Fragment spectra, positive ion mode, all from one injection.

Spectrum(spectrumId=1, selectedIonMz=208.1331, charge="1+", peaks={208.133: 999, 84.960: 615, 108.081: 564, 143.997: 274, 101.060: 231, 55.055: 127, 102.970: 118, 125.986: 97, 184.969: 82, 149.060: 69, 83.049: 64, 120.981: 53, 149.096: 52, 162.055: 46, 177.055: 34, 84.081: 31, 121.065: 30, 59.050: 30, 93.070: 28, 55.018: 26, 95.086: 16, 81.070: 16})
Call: Ion formula C12H18NO2+; adduct and structure open. A better scan would help confirm this. RT 0.6 min.

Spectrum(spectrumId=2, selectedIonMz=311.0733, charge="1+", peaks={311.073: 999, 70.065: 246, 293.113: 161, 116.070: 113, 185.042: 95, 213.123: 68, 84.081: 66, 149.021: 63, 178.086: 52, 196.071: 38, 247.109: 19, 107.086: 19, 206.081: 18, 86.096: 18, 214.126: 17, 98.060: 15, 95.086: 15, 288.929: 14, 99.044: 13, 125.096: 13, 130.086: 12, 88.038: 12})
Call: Neutral losses: C6H10O5 to 149.021. Small ions: 116.070 C5H10NO2+, 107.086 C8H11+, 98.060 C5H8NO+, 95.086 C7H11+, 86.096 C5H12N+, 84.081 C5H10N+, 70.065 C4H8N+. Often a marker: 84.081 (lysine or pipecolate immonium), 70.065 (proline immonium); isomers are possible. RT 0.6 min.

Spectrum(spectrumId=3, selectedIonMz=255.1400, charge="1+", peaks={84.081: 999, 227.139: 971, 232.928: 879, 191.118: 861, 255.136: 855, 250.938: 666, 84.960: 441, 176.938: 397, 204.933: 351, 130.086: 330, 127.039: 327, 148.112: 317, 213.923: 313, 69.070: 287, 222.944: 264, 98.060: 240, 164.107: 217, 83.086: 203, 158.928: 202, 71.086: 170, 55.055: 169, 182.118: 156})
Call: Small ions: 83.086 C6H11+, 71.086 C5H11+, 69.070 C5H9+, 55.055 C4H7+. RT 0.7 min.

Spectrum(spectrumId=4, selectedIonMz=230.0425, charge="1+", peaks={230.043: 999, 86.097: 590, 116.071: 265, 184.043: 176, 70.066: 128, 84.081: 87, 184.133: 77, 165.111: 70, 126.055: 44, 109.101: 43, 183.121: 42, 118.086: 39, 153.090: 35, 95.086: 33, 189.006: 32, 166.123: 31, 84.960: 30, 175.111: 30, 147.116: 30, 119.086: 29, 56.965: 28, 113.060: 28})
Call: Ranked ion formulas (unconfirmed): C5H13NO7P+ 0.10. Small ions: 118.086 C5H12NO2+, 116.071 C5H10NO2+, 70.066 C4H8N+. Often a marker: 70.066 (proline immonium); isomers are possible. RT 0.7 min.

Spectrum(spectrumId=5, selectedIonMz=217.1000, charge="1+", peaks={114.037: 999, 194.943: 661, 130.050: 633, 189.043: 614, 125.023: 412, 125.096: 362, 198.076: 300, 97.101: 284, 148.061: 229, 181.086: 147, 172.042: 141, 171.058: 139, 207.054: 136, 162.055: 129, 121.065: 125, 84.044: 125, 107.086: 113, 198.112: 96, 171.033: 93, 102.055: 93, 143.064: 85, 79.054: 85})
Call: Neutral losses: C2H7N to 172.042, C2H6O to 171.058. Small ions: 107.086 C8H11+, 102.055 C4H8NO2+, 97.101 C7H13+, 84.044 C4H6NO+, 79.054 C6H7+. RT 0.8 min.

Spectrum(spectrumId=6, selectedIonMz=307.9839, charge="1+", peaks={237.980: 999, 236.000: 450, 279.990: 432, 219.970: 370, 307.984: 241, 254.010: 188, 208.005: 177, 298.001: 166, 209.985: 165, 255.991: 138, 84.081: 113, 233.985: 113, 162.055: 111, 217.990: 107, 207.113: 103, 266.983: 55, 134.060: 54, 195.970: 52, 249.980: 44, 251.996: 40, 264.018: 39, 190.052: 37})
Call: Reads as iron adduct ion (FeC11H10NO6+). Estimated probability 0.86. RT 0.8 min.

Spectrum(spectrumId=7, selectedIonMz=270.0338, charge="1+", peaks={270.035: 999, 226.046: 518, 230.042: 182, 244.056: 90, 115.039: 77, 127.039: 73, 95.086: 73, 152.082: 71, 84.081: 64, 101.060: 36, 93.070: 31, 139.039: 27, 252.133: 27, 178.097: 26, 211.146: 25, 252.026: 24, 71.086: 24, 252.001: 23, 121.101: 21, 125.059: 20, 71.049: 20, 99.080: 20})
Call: Small ions: 115.039 C5H7O3+. RT 0.8 min.

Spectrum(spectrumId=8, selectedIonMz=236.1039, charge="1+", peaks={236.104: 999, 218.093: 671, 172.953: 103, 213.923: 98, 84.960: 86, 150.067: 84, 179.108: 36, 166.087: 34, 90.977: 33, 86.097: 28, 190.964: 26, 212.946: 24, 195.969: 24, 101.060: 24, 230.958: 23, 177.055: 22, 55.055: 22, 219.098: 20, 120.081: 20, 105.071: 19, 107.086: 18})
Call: Likely formula C11H13N3O3 ([M+H]+, ion C11H14N3O3+). A better scan would help confirm this. Estimated probability 0.75. RT 1.1 min.
Possible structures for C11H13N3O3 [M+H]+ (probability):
- 4-[(2-oxo-1,3-dihydrobenzimidazol-5-yl)amino]butanoic acid, O=C(O)CCCNc1ccc2[nH]c(=O)[nH]c2c1 0.30
- not listed 0.70
Peak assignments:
- m/z 236.104 C11H14N3O3+ (precursor)
- m/z 218.093 C11H12N3O2+ loss of H2O
- m/z 166.087 C9H12NO2+ loss of C2H2N2O
- m/z 150.067 C7H8N3O+ loss of C4H6O2

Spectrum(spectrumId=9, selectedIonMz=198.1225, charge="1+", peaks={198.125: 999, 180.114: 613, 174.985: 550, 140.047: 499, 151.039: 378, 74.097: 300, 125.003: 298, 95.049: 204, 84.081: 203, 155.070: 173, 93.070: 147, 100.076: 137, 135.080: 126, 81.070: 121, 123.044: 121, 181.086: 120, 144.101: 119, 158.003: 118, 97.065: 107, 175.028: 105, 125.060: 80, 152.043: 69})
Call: Small ions: 125.060 C7H9O2+, 93.070 C7H9+, 84.081 C5H10N+, 81.070 C6H9+, 74.097 C4H12N+. Often a marker: 84.081 (lysine or pipecolate immonium); isomers are possible. RT 1.1 min.

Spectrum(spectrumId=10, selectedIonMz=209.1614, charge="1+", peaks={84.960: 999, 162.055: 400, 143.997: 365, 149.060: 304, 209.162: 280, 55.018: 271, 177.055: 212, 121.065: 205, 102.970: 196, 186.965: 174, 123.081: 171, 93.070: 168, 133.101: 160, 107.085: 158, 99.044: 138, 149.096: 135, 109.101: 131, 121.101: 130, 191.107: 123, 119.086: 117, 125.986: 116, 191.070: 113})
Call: No annotation. RT 1.2 min.

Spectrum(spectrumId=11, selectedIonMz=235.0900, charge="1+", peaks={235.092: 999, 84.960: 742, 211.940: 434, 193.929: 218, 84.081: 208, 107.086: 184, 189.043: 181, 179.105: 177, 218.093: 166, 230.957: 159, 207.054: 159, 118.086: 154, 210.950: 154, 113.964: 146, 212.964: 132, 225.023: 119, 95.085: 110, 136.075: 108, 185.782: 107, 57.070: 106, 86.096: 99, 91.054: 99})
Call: Small ions: 107.086 C8H11+, 95.085 C7H11+, 91.054 C7H7+, 84.081 C5H10N+, 57.070 C4H9+. Often a marker: 84.081 (lysine or pipecolate immonium); isomers are possible. RT 1.3 min.

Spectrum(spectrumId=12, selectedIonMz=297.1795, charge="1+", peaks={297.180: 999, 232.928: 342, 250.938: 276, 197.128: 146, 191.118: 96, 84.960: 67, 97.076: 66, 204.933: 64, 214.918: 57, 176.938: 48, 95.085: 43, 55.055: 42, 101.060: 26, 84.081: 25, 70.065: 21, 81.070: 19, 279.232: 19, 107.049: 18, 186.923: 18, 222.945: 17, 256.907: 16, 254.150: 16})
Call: Small ions: 97.076 C5H9N2+, 95.085 C7H11+, 84.081 C5H10N+, 81.070 C6H9+, 70.065 C4H8N+, 55.055 C4H7+. RT 1.5 min.

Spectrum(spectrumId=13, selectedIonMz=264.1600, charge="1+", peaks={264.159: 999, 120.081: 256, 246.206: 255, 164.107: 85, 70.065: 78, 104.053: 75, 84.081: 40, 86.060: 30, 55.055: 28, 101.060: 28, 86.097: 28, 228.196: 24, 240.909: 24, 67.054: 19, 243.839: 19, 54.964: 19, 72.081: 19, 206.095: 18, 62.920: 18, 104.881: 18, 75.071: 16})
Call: Tentative composition C15H22NO3+. A better scan would help confirm this. Estimated probability 0.88. RT 1.5 min.
Peak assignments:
- m/z 264.159 C15H22NO3+ (precursor)
- m/z 164.107 C10H14NO+
- m/z 120.081 C8H10N+
- m/z 101.060 C5H9O2+
- m/z 86.097 C5H12N+
- m/z 86.060 C4H8NO+
- m/z 84.081 C5H10N+
- m/z 72.081 C4H10N+
- m/z 70.065 C4H8N+
- m/z 67.054 C5H7+
- m/z 55.055 C4H7+

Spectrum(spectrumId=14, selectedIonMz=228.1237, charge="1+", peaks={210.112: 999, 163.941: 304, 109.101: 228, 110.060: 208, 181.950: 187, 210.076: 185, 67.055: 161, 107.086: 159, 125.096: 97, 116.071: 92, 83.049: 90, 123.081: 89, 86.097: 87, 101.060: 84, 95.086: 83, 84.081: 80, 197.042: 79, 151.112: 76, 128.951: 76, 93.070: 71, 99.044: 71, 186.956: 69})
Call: Tentative composition C11H18NO4+. Estimated probability 0.84. RT 1.5 min.
Possible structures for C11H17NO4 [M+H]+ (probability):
- Dimetofrine, CNCC(O)c1cc(OC)c(O)c(OC)c1 0.10
- not listed 0.90
Peak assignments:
- m/z 210.112 C11H16NO3+ loss of H2O
- m/z 151.112 C10H15O+ loss of CH3NO3
- m/z 125.096 C8H13O+
- m/z 123.081 C8H11O+
- m/z 116.071 C5H10NO2+
- m/z 110.060 C6H8NO+
- m/z 109.101 C8H13+
- m/z 107.086 C8H11+
- m/z 101.060 C5H9O2+
- m/z 99.044 C5H7O2+
- m/z 95.086 C7H11+
- m/z 93.070 C7H9+
- m/z 86.097 C5H12N+
- m/z 84.081 C5H10N+
- m/z 83.049 C5H7O+
- m/z 67.055 C5H7+

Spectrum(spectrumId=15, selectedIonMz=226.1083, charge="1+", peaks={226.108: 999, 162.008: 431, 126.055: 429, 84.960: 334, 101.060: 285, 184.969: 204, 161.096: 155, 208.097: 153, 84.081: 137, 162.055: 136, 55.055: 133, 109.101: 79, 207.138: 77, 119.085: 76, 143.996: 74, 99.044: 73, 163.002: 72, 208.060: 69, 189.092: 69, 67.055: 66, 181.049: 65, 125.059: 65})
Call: Ion formula C11H16NO4+; adduct and structure open. A better scan would help confirm this. Estimated probability 0.91. RT 1.6 min.
Peak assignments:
- m/z 226.108 C11H16NO4+ (precursor)
- m/z 208.097 C11H14NO3+ loss of H2O
- m/z 181.049 C9H9O4+ loss of C2H7N
- m/z 162.055 C9H8NO2+ loss of C2H8O2
- m/z 126.055 C6H8NO2+
- m/z 125.059 C7H9O2+
- m/z 119.085 C9H11+
- m/z 109.101 C8H13+
- m/z 101.060 C5H9O2+
- m/z 99.044 C5H7O2+
- m/z 84.081 C5H10N+
- m/z 67.055 C5H7+
- m/z 55.055 C4H7+

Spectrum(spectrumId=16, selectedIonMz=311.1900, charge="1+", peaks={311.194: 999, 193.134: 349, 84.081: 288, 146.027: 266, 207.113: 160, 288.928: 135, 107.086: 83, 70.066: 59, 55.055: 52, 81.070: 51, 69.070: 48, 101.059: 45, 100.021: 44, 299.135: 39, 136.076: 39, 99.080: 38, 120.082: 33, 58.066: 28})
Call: Small ions: 120.082 C8H10N+, 107.086 C8H11+, 84.081 C5H10N+, 81.070 C6H9+, 70.066 C4H8N+, 69.070 C5H9+, 58.066 C3H8N+, 55.055 C4H7+. Often a marker: 84.081 (lysine or pipecolate immonium), 70.066 (proline immonium); isomers are possible. RT 1.7 min.

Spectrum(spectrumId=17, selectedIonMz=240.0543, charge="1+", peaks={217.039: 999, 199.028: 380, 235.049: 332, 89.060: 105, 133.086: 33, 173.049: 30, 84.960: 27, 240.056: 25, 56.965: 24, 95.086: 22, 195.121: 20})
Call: Reads as metal adduct ion. Estimated probability 0.58. RT 1.7 min.

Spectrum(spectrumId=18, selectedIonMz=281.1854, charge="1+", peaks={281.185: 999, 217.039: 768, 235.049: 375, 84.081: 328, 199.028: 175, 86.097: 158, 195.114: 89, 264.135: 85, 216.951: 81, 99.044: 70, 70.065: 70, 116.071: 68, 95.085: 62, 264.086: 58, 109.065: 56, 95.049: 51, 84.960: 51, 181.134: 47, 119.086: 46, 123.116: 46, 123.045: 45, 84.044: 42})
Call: Tentative composition C15H25N2O3+. Another ion of the same compound would help confirm this. RT 1.8 min.

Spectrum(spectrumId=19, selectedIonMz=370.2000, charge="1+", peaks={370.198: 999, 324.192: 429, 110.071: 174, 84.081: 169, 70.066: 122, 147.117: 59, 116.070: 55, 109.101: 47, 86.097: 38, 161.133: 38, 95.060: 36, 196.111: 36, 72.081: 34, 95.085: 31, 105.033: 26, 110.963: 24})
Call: Likely formula C17H27N3O6 ([M+H]+, ion C17H28N3O6+). Estimated probability 0.83. RT 1.8 min.
Possible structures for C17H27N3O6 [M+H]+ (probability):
- O=C(O)CCCCCCCCC(O)C(=O)NC(Cc1cnc[nH]1)C(=O)O (in silico) 0.09
- O=C(O)CCCCCCCC(O)CC(=O)NC(Cc1cnc[nH]1)C(=O)O (in silico) 0.05
- not listed 0.86
Peak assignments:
- m/z 370.198 C17H28N3O6+ (precursor)
- m/z 324.192 C16H26N3O4+ loss of CH2O2
- m/z 196.111 C14H14N+
- m/z 161.133 C12H17+
- m/z 147.117 C11H15+
- m/z 116.070 C5H10NO2+
- m/z 110.071 C5H8N3+
- m/z 109.101 C8H13+
- m/z 105.033 C7H5O+
- m/z 95.085 C7H11+
- m/z 95.060 C5H7N2+
- m/z 86.097 C5H12N+
- m/z 84.081 C5H10N+
- m/z 72.081 C4H10N+
- m/z 70.066 C4H8N+

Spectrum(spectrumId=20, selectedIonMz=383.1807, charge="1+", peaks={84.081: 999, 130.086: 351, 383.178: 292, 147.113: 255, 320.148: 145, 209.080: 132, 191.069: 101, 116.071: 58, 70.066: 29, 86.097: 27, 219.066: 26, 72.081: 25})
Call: Likely formula C18H26N2O7 ([M+H]+, ion C18H27N2O7+). Likely class: Carboxylic acids and derivatives. Estimated probability 0.72. RT 1.9 min.
Peak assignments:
- m/z 383.178 C18H27N2O7+ (precursor)
- m/z 320.148 C17H22NO5+ loss of CH5NO2
- m/z 209.080 C11H13O4+
- m/z 191.069 C11H11O3+
- m/z 147.113 C6H15N2O2+
- m/z 130.086 C6H12NO2+
- m/z 116.071 C5H10NO2+
- m/z 84.081 C5H10N+

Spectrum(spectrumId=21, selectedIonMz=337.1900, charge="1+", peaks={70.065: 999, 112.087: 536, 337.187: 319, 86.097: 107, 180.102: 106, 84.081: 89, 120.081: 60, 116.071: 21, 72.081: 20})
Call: Ranked ion formulas (unconfirmed): C13H29N4O4S+ 0.39. Small ions: 120.081 C8H10N+, 86.097 C5H12N+, 84.081 C5H10N+, 70.065 C4H8N+. Often a marker: 70.065 (proline immonium); isomers are possible. RT 1.9 min.

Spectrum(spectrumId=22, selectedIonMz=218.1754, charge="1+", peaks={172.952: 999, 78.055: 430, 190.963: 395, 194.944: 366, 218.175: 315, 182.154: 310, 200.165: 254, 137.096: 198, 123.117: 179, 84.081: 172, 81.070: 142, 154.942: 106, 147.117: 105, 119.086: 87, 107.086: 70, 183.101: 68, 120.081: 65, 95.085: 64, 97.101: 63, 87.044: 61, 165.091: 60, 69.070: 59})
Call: Tentative composition C11H24NO3+. RT 2.0 min.

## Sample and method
Instrument: Q Exactive
Study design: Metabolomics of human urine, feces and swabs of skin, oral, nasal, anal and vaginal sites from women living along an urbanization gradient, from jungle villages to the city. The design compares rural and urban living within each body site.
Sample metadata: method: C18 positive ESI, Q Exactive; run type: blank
Title: Amerindians UrbanizationGradient
